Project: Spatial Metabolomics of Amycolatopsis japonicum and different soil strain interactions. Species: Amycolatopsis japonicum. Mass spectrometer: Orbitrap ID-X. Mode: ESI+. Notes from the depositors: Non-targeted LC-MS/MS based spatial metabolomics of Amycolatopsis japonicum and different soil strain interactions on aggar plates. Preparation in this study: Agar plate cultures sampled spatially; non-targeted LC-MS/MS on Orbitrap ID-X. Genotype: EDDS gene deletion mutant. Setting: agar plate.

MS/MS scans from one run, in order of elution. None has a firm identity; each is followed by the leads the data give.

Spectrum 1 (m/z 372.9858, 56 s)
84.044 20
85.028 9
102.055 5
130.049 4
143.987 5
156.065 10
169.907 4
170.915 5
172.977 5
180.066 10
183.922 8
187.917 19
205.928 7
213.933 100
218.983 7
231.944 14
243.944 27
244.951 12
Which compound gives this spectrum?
Likely inorganic or metal-containing ion.

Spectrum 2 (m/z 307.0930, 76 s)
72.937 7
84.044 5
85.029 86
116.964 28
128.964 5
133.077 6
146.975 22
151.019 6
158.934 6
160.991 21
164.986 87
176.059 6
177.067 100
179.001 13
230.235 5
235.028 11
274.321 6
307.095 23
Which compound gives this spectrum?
Small ions: 85.029 C4H5O2+, 84.044 C4H6NO+.

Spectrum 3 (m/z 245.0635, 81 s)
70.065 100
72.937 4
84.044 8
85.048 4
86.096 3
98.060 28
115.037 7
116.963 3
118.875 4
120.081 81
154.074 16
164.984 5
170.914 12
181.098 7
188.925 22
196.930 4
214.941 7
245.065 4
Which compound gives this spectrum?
Small ions: 98.060 C5H8NO+, 84.044 C4H6NO+, 70.065 C4H8N+.
